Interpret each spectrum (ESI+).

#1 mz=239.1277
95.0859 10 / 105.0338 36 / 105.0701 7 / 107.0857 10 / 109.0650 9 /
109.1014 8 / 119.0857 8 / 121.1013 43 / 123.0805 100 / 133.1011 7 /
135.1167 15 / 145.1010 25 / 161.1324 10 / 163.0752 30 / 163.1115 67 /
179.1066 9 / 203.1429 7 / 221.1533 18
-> Ion C13H19O4+, likely [M+H]+ of C13H18O4; structure open. Retention 7.5 min.
Peaks:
179.1066 = C11H15O2+ (loss of C2H4O2)
163.1115 = C11H15O+ (loss of C2H4O3)
163.0752 = C10H11O2+ (loss of C3H8O2)
161.1324 = C12H17+ (loss of CH2O4)
145.1010 = C11H13+ (loss of C2H6O4)
119.0857 = C9H11+ (loss of C4H8O4)
109.1014 = C8H13+ (loss of C5H6O4)
109.0650 = C7H9O+ (loss of C6H10O3)
107.0857 = C8H11+ (loss of C5H8O4)
105.0701 = C8H9+ (loss of C5H10O4)
105.0338 = C7H5O+ (loss of C6H14O3)
95.0859 = C7H11+ (loss of C6H8O4)

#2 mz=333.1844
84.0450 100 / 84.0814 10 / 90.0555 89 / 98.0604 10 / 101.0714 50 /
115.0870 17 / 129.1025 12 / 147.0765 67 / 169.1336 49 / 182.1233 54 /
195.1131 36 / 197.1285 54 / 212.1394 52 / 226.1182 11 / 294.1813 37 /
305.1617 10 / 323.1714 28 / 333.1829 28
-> Small ions: 169.1336 C9H17N2O+, 147.0765 C5H11N2O3+, 129.1025 C6H13N2O+, 115.0870 C5H11N2O+, 101.0714 C4H9N2O+, 98.0604 C5H8NO+, 90.0555 C3H8NO2+, 84.0814 C5H10N+, 84.0450 C4H6NO+. Often a marker: 84.0450 (glutamate or glutamine fragment); isomers are possible. Candidate ion formulas, none certain: C15H29N2O4S+ 0.27. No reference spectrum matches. Retention 2.6 min.

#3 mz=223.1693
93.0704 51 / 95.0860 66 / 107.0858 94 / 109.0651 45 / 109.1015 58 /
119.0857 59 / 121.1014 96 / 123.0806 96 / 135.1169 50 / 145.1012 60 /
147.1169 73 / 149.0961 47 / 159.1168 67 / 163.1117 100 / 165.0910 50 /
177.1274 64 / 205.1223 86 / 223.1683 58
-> Losses from the precursor: C2H6O to 177.1274. Small ions: 119.0857 C9H11+, 109.1015 C8H13+, 109.0651 C7H9O+, 107.0858 C8H11+, 95.0860 C7H11+, 93.0704 C7H9+. Formula: undetermined. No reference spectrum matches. Retention 7.3 min.

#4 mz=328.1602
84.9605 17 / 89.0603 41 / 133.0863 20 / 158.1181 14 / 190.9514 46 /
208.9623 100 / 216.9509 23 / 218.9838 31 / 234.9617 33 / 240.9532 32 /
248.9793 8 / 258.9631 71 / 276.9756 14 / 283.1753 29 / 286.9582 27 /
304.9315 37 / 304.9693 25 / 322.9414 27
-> Small ions: 158.1181 C8H16NO2+, 89.0603 C4H9O2+. Often a marker: 89.0603 (polyethylene glycol unit); isomers are possible. Formula: undetermined. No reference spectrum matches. Retention 0.5 min.

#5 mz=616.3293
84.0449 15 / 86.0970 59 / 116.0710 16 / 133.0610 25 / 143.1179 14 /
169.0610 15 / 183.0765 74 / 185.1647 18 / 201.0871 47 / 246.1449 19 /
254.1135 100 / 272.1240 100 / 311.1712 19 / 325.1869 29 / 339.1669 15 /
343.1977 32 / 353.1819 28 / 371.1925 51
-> Small ions: 169.0610 C7H9N2O3+, 143.1179 C7H15N2O+, 116.0710 C5H10NO2+, 86.0970 C5H12N+, 84.0449 C4H6NO+. Often a marker: 86.0970 (leucine or isoleucine immonium); isomers are possible. Formula: undetermined. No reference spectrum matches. Retention 3.2 min.

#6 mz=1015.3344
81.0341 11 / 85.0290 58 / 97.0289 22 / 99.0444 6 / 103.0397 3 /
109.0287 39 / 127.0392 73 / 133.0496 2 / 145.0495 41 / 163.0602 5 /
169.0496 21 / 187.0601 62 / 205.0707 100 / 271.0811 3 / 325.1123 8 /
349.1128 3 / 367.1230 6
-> Best ion formula, uncertain: C38H63O31+. Class: Organooxygen compounds. Retention 1.0 min.
Peaks:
205.0707 = C8H13O6+
187.0601 = C8H11O5+
169.0496 = C8H9O4+
163.0602 = C6H11O5+
145.0495 = C6H9O4+
127.0392 = C6H7O3+
109.0287 = C6H5O2+
99.0444 = C5H7O2+
97.0289 = C5H5O2+
85.0290 = C4H5O2+
81.0341 = C5H5O+

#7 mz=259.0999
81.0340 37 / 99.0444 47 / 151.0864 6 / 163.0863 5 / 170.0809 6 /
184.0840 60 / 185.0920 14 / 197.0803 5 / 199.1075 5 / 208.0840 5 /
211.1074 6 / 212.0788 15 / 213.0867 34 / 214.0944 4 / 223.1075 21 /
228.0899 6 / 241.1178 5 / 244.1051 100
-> Small ions: 99.0444 C5H7O2+, 81.0340 C5H5O+. Formula: undetermined. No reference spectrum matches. Retention 0.6 min.

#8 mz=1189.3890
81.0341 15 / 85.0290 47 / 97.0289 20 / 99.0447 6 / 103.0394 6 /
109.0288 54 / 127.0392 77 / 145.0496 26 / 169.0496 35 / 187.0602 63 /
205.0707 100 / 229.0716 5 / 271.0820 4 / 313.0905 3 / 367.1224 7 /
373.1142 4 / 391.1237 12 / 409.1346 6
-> Small ions: 127.0392 C6H7O3+, 109.0288 C6H5O2+, 103.0394 C4H7O3+, 99.0447 C5H7O2+, 97.0289 C5H5O2+, 85.0290 C4H5O2+, 81.0341 C5H5O+. Formula: undetermined. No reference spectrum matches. Retention 3.0 min.

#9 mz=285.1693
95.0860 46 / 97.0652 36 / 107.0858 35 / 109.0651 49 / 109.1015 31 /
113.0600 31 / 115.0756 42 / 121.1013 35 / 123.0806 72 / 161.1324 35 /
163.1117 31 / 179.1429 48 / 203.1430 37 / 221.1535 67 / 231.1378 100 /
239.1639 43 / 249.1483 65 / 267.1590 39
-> Ion C15H25O5+, likely [M+H]+ of C15H24O5; structure open. Retention 6.4 min.
Peaks:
267.1590 = C15H23O4+ (loss of H2O)
249.1483 = C15H21O3+ (loss of 2 H2O)
239.1639 = C14H23O3+ (loss of CH2O2)
231.1378 = C15H19O2+ (loss of 3 H2O)
221.1535 = C14H21O2+ (loss of CH2O2 + H2O)
203.1430 = C14H19O+ (loss of CH6O4)
179.1429 = C12H19O+ (loss of C3H6O4)
163.1117 = C11H15O+ (loss of C4H10O4)
161.1324 = C12H17+ (loss of C3H8O5)
115.0756 = C6H11O2+ (loss of C9H14O3)
113.0600 = C6H9O2+ (loss of C9H16O3)
109.1015 = C8H13+ (loss of C7H12O5)
109.0651 = C7H9O+ (loss of C8H16O4)
107.0858 = C8H11+ (loss of C7H14O5)
97.0652 = C6H9O+ (loss of C9H16O4)
95.0860 = C7H11+ (loss of C8H14O5)
Chance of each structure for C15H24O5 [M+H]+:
Dihydroartemisinin, CC1CCC2C(C)C(O)OC3OC4(C)CCC1C32OO4: 28%
CC1CCC2C(C)C(O)OC3OCC4(C)CC1C32OO4: 14%
CC(C=O)C1CCC(C)C2CCC3(C)OOC12C(O)O3: 9%
CC1CCC2C(C)(O)COC3OC4(C)CCC1C32OO4: 4%
CC1C2CCCC3CCC4(C)OOC32C(O4)OC1(C)O: 4%
other: 41%

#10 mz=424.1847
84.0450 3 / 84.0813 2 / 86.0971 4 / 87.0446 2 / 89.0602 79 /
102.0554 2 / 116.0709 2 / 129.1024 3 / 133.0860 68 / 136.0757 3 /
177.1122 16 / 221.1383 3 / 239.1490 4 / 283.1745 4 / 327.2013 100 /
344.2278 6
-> Composition C14H34NO11S+; not identified further. Class: Organic sulfuric acids and derivatives. Retention 2.8 min.
Peaks:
239.1490 = C10H23O6+ (loss of C4H11NO5S)
177.1122 = C8H17O4+
89.0602 = C4H9O2+

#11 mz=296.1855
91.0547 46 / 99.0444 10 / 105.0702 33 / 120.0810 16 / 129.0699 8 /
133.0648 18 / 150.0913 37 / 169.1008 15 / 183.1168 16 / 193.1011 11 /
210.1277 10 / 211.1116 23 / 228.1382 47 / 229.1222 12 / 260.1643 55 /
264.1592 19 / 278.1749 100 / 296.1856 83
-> Ion C16H26NO4+, likely [M+H]+ of C16H25NO4; structure open. Retention 4.3 min.
Peaks:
296.1856 = C16H26NO4+ precursor
260.1643 = C16H22NO2+ (loss of 2 H2O)
229.1222 = C15H17O2+ (loss of CH9NO2)
228.1382 = C15H18NO+ (loss of CH8O3)
211.1116 = C15H15O+ (loss of CH11NO3)
210.1277 = C15H16N+ (loss of CH10O4)
193.1011 = C15H13+ (loss of CH13NO4)
183.1168 = C14H15+ (loss of C2H11NO4)
169.1008 = C13H13+ (loss of C3H13NO4)
150.0913 = C9H12NO+ (loss of C7H14O3)
133.0648 = C9H9O+ (loss of C7H17NO3)
129.0699 = C10H9+ (loss of C6H17NO4)
120.0810 = C8H10N+ (loss of C8H16O4)
105.0702 = C8H9+ (loss of C8H17NO4)
99.0444 = C5H7O2+ (loss of C11H19NO2)
91.0547 = C7H7+

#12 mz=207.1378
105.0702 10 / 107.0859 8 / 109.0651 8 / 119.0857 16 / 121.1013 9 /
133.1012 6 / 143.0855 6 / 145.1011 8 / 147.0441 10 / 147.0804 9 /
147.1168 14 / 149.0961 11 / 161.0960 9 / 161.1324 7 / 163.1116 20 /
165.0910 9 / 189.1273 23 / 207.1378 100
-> Ion C13H19O2+, likely [M+H]+ of C13H18O2; structure open. Retention 4.6 min.
Peaks:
207.1378 = C13H19O2+ precursor
189.1273 = C13H17O+ (loss of H2O)
165.0910 = C10H13O2+ (loss of C3H6)
163.1116 = C11H15O+ (loss of C2H4O)
161.1324 = C12H17+ (loss of CH2O2)
161.0960 = C11H13O+ (loss of C2H6O)
147.0804 = C10H11O+ (loss of C3H8O)
145.1011 = C11H13+ (loss of C2H6O2)
143.0855 = C11H11+ (loss of C2H8O2)
119.0857 = C9H11+ (loss of C4H8O2)
109.0651 = C7H9O+ (loss of C6H10O)
107.0859 = C8H11+ (loss of C5H8O2)
105.0702 = C8H9+ (loss of C5H10O2)

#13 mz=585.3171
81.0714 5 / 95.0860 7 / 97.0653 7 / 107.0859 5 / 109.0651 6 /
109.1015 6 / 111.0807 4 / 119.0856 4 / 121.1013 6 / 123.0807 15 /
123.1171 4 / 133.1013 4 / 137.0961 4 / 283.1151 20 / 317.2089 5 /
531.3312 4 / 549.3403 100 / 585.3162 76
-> Small ions: 109.1015 C8H13+, 109.0651 C7H9O+, 107.0859 C8H11+, 97.0653 C6H9O+, 95.0860 C7H11+. Formula: undetermined. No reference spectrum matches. Retention 9.7 min.

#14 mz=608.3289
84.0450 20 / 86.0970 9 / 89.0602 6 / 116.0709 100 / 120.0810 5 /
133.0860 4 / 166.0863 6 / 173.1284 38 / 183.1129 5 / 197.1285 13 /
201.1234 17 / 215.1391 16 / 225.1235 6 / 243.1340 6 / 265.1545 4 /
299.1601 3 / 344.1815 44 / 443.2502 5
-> Best ion formula, uncertain: C29H46N5O9+. Retention 5.6 min.
Peaks:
443.2502 = C20H35N4O7+ (loss of C9H11NO2)
243.1340 = C11H19N2O4+
225.1235 = C11H17N2O3+
215.1391 = C10H19N2O3+
201.1234 = C9H17N2O3+
197.1285 = C10H17N2O2+
183.1129 = C9H15N2O2+
173.1284 = C8H17N2O2+
166.0863 = C9H12NO2+
120.0810 = C8H10N+
116.0709 = C5H10NO2+
89.0602 = C4H9O2+
86.0970 = C5H12N+
84.0450 = C4H6NO+

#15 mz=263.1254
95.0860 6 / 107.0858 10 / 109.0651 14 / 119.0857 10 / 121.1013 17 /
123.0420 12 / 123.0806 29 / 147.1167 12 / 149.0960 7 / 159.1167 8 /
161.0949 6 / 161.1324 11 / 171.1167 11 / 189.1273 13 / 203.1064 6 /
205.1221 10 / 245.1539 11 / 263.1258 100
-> Ion C13H20NaO4+, likely [M+Na]+ of C13H20O4; structure open. Retention 8.0 min.
Peaks:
263.1258 = C13H20NaO4+ precursor
205.1221 = C13H17O2+ (loss of H3NaO2)
203.1064 = C13H15O2+ (loss of H5NaO2)
189.1273 = C13H17O+ (loss of H3NaO3)
171.1167 = C13H15+ (loss of H5NaO4)
161.1324 = C12H17+ (loss of CH3NaO4)
161.0949 = C9H14NaO+ (loss of C4H6O3)
159.1167 = C12H15+ (loss of CH5NaO4)
123.0420 = C5H8NaO2+ (loss of C8H12O2)
119.0857 = C9H11+ (loss of C4H9NaO4)
109.0651 = C7H9O+ (loss of C6H11NaO3)
107.0858 = C8H11+ (loss of C5H9NaO4)
95.0860 = C7H11+ (loss of C6H9NaO4)

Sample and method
Source given for the study: environmental samples
Acquired on: Q Exactive
Sample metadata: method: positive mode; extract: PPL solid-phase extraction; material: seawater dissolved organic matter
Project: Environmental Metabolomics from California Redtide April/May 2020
